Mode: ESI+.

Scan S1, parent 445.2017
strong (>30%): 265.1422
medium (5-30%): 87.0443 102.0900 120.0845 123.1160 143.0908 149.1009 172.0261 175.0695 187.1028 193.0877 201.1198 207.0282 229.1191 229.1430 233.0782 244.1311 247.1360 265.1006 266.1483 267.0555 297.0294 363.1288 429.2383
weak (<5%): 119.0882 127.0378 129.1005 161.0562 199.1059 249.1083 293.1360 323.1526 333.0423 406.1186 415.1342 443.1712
Small ions: 123.1160 C9H15+, 87.0443 C4H7O2+. tR 2.4 min.

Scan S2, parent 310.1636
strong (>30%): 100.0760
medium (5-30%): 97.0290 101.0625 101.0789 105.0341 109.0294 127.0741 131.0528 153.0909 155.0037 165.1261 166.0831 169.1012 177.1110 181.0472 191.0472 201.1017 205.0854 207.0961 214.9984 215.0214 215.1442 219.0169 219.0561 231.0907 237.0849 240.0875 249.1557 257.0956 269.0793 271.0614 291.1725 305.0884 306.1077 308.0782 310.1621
Candidate ion formulas, none certain: C16H24NO5+, score 0.22. Small ions: 169.1012 C13H13+, 153.0909 C9H13O2+, 100.0760 C5H10NO+. tR 2.8 min.

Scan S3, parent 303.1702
strong (>30%): 124.0768 180.1015 [C10H14NO2+]
medium (5-30%): 105.0473 115.0544 [C9H7+] 115.1178 119.0565 121.0868 138.0888 138.1434 146.0239 147.0790 [C10H11O+] 148.0760 [C9H10NO+] 153.0009 153.0922 155.1042 161.0854 161.0995 162.0899 [C10H12NO+] 163.0391 [C9H7O3+] 173.1255 177.0262 181.1066 190.8783 193.0417 205.0170 205.1215 [C13H17O2+ (loss of C4H6N2O)] 233.1079 244.0939 245.1267 [C14H17N2O2+ (loss of C3H6O)] 258.1032 261.0196 286.0825 296.0915 301.1034 301.1645 303.1692 [C17H23N2O3+ (precursor)]
Ion formula probably C17H23N2O3+. Possibly formed in the source. Confidence 0.55. tR 3.2 min.

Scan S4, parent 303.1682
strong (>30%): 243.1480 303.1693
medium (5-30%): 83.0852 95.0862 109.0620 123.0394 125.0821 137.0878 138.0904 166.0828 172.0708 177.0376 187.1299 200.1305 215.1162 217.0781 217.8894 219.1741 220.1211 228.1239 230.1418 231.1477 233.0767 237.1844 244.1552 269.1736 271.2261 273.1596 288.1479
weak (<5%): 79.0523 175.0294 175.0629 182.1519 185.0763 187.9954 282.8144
Ion formula probably C17H23N2O3+. This scan alone may not settle the call. tR 4.2 min.

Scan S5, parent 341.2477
strong (>30%): 163.0742 [C10H11O2+] 339.1083
medium (5-30%): 81.0720 93.0658 95.0864 105.0336 [C7H5O+] 107.0854 [C8H11+] 111.0747 118.0831 129.0691 [C10H9+] 133.1019 134.0640 149.0584 [C9H9O2+] 153.0222 159.1194 165.0443 167.1010 175.0753 [C11H11O2+] 175.1532 185.1268 186.1366 187.1455 217.0766 229.1505 233.1507 242.9219 244.1603 269.1582 279.1502 291.1460 293.1520 322.2066 323.2278 338.8453 339.1810 339.2134
Ion formula probably C23H33O2+. Confidence 0.55. tR 4.2 min.

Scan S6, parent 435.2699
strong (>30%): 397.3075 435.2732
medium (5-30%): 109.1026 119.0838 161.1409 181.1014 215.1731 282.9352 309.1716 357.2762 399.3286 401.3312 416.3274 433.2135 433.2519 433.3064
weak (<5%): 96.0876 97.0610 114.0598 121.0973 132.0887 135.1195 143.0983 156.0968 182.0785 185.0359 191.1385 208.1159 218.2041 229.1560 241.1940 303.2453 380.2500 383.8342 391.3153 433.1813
No annotation. tR 5.4 min.

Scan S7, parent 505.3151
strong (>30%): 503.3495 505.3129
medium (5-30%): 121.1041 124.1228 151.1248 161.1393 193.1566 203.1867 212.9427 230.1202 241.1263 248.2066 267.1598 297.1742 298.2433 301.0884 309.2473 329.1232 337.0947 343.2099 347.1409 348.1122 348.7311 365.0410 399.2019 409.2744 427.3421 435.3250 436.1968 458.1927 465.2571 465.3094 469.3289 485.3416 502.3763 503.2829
Small ions: 161.1393 C6H17N4O+. tR 5.7 min.

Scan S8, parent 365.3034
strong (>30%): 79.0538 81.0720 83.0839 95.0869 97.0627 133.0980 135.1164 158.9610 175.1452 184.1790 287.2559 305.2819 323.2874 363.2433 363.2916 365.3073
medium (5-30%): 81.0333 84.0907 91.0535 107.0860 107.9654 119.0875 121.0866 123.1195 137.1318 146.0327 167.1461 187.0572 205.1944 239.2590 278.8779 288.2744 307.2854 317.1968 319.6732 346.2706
Ion formula probably C23H41O3+. tR 7.2 min.

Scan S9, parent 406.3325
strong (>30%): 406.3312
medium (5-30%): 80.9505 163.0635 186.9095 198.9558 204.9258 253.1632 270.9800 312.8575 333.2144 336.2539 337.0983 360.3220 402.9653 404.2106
Ion formula probably C25H44NO3+. This scan alone may not settle the call. tR 7.6 min.

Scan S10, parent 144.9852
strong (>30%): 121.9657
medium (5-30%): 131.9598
Ion formula probably C5H2N2NaS+. Some main peaks are unassigned, so the spectrum may be mixed. tR 8.7 min.

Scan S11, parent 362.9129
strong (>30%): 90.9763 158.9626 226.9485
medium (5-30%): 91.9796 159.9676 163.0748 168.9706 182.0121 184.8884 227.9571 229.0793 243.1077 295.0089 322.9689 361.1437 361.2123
Reads as inorganic or metal-containing ion. Confidence 0.80. tR 8.8 min.

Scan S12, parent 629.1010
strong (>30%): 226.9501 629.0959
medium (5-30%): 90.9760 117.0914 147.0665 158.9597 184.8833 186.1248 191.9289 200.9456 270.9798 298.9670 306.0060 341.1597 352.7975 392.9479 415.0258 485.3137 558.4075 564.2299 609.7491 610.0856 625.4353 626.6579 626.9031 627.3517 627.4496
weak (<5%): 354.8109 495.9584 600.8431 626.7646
Reads as inorganic or metal-containing ion. Confidence 0.65. tR 9.4 min.

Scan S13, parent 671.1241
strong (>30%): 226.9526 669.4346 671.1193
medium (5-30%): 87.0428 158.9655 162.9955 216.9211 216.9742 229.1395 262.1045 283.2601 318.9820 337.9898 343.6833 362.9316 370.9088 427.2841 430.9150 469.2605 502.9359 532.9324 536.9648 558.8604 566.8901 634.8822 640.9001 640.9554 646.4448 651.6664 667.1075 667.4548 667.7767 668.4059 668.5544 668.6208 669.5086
Reads as inorganic or metal-containing ion. Confidence 0.65. tR 10.9 min.

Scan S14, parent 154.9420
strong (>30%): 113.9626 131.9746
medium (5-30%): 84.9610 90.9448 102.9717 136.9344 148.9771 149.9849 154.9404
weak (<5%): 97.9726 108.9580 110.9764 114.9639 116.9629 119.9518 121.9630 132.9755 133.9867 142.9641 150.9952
Reads as inorganic or metal-containing ion. Confidence 0.65. tR 11.2 min.

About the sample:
Organism or sample type: Homo sapiens
Acquired on: maXis
Preparation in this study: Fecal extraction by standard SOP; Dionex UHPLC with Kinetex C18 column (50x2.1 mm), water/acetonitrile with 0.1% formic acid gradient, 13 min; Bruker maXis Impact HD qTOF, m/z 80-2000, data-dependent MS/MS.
Material: feces
Dataset: Danone fermentation study
MassIVE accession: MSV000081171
